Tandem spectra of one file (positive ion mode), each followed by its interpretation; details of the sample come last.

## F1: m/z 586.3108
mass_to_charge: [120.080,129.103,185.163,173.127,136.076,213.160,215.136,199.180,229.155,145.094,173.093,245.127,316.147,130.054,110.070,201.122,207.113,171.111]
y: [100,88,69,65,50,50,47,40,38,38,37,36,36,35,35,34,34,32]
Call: Unassigned. Eluted at 4.7 min.

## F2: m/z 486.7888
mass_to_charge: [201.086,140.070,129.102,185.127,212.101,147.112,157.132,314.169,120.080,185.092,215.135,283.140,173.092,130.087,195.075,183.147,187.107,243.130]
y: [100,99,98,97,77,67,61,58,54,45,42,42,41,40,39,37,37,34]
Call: Small ions: 130.087 C6H12NO2+. Eluted at 4.0 min.

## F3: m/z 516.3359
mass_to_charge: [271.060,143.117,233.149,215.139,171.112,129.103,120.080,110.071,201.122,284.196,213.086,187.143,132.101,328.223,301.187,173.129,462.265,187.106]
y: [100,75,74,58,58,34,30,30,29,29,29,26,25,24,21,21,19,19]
annotation: [null,"C7H15N2O+","C10H21N2O4+","C10H19N2O3+","C8H15N2O2+",null,null,"C5H8N3+","C9H17N2O3+","C14H26N3O3+","C9H13N2O4+","C9H19N2O2+",null,"C16H30N3O4+","C13H25N4O4+","C8H17N2O2+",null,null]
Call: Ion formula probably C24H46N5O7+. This scan alone may not settle the call. (p = 0.78). Eluted at 4.8 min.

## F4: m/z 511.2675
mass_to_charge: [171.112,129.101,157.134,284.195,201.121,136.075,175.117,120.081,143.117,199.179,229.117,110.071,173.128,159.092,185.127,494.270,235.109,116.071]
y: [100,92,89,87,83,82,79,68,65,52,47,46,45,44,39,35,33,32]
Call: Small ions: 116.071 C5H10NO2+. Eluted at 4.3 min.

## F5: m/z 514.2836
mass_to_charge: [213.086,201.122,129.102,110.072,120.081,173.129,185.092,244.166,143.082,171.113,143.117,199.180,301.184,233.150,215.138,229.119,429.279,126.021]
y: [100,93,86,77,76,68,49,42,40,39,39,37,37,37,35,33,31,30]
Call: Ion formula probably C26H44NO7S+. The call may need more than this one scan. Much of the strong signal is not assigned to this ion. Eluted at 4.8 min.

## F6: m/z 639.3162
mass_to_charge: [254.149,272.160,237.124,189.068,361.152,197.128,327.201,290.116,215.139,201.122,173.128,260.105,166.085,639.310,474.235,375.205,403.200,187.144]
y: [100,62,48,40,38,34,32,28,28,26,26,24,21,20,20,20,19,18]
annotation: ["C12H20N3O3+","C12H22N3O4+","C12H17N2O3+",null,null,"C10H17N2O2+",null,null,"C10H19N2O3+",null,"C8H17N2O2+",null,null,"precursor",null,null,null,"C9H19N2O2+"]
Call: C29H47N6O8S+; most likely C29H46N6O8S as [M+H]+. No structure assigned. (p = 0.87). Eluted at 4.3 min.

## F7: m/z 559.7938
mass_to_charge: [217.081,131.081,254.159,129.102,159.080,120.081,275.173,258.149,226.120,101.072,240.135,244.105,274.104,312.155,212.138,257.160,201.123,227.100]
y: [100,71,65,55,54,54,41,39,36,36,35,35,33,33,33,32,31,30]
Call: Small ions: 101.072 C4H9N2O+. Eluted at 4.0 min.

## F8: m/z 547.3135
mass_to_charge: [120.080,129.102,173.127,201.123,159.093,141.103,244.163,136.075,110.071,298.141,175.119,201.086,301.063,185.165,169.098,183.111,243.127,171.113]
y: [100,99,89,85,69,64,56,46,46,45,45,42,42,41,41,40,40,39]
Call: Small ions: 141.103 C7H13N2O+. Eluted at 4.6 min.

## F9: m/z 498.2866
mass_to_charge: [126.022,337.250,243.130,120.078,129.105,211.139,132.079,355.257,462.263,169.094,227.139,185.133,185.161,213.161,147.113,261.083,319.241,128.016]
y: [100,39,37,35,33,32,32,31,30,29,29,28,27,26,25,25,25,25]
annotation: ["C2H8NO3S+","C24H33O+",null,null,null,null,null,null,"C26H40NO4S+",null,null,"C14H17+",null,null,null,null,"C24H31+","C5H6NOS+"]
Call: Ion formula probably C26H44NO6S+. (p = 0.86). Eluted at 4.9 min.

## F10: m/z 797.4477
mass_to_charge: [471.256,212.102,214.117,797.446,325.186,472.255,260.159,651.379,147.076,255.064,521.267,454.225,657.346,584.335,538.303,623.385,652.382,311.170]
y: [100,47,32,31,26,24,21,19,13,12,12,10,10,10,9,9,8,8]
annotation: [null,"C9H14N3O3+",null,"precursor",null,null,null,null,"C5H11N2O3+",null,null,null,null,null,null,null,null,null]
Call: Ion formula probably C35H61N10O11+. (p = 0.75). Eluted at 4.1 min.

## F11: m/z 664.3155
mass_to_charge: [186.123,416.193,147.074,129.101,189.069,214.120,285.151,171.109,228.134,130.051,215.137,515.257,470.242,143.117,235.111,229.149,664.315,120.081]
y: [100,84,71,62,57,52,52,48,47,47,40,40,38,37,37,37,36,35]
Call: Unassigned. Eluted at 4.3 min.

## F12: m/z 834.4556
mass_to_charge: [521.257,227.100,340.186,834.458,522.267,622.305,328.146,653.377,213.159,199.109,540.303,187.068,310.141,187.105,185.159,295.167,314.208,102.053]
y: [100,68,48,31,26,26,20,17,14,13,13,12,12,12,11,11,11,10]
annotation: [null,null,null,"precursor",null,null,null,null,"C11H21N2O2+","C9H15N2O3+",null,null,null,null,null,null,null,null]
Call: Ion formula probably C40H64N7O12+. (p = 0.65). Eluted at 4.5 min.

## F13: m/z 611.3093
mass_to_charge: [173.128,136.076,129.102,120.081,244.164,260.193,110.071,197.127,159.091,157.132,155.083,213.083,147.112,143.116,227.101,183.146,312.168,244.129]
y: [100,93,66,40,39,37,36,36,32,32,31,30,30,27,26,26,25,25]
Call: Small ions: 147.112 C6H15N2O2+, 136.076 C8H10NO+. Eluted at 4.7 min.

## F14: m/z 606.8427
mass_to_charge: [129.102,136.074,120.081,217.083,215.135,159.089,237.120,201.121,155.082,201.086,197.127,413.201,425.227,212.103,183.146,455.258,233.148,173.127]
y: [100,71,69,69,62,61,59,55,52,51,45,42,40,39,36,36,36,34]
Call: Unassigned. Eluted at 4.0 min.

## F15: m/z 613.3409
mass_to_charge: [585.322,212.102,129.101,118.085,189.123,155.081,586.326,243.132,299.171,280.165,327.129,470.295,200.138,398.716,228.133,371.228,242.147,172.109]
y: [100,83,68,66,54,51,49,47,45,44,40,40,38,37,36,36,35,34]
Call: Small ions: 118.085 C5H12NO2+. Eluted at 4.0 min.

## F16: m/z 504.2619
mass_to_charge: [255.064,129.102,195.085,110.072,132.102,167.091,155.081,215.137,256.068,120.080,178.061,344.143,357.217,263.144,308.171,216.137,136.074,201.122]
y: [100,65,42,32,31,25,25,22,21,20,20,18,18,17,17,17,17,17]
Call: Unassigned. Eluted at 4.4 min.

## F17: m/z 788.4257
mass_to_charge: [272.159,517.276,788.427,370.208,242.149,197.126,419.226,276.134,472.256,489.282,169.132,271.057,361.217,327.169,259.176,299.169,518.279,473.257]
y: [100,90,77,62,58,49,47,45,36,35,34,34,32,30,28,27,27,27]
annotation: [null,null,"precursor",null,null,null,null,null,null,null,null,null,null,null,"C11H23N4O3+",null,null,null]
Call: Ion formula probably C37H58N9O10+. (p = 0.53). Eluted at 4.6 min.

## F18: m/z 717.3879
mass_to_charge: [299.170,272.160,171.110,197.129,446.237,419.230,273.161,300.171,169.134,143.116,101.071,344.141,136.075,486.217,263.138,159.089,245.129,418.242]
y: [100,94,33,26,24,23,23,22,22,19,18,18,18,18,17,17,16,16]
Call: Small ions: 101.071 C4H9N2O+. Eluted at 4.5 min.

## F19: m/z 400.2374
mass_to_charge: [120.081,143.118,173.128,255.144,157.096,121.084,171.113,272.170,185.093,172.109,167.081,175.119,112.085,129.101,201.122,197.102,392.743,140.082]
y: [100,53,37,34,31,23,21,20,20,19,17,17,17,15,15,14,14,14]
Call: Unassigned. Eluted at 4.2 min.

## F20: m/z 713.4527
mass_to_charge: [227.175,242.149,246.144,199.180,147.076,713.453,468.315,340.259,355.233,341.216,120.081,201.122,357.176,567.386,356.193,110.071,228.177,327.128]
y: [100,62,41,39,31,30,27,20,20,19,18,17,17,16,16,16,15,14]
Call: Not annotated. Eluted at 4.3 min.

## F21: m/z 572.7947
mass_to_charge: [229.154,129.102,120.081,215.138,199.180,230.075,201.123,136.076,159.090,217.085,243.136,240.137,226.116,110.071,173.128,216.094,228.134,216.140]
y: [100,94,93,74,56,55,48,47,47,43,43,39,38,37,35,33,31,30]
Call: Small ions: 136.076 C8H10NO+. Eluted at 4.4 min.

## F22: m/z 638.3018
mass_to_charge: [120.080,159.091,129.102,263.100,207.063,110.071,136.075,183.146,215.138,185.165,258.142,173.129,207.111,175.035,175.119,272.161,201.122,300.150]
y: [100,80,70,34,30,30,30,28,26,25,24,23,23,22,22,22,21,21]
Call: Unassigned. Eluted at 4.6 min.

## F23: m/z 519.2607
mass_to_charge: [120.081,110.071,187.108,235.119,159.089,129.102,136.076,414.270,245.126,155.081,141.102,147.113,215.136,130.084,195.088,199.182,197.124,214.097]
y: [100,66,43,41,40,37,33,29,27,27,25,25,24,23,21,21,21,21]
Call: No annotation. Eluted at 4.1 min.

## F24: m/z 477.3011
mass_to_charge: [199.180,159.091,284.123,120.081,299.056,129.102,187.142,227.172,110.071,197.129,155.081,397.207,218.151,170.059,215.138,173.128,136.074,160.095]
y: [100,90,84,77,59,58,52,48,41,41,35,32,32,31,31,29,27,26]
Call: No confident match or formula. Eluted at 4.4 min.

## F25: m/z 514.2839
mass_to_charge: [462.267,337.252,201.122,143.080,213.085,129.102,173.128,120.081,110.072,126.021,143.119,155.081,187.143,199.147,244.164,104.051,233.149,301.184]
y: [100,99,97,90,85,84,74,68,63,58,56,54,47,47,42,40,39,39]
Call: Small ions: 143.119 C7H15N2O+. Eluted at 4.8 min.

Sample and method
Sample origin: Mus musculus
Acquired on: maXis
Preparation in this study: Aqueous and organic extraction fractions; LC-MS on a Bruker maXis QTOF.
Extract: aqueous
Title: Mouse dataset
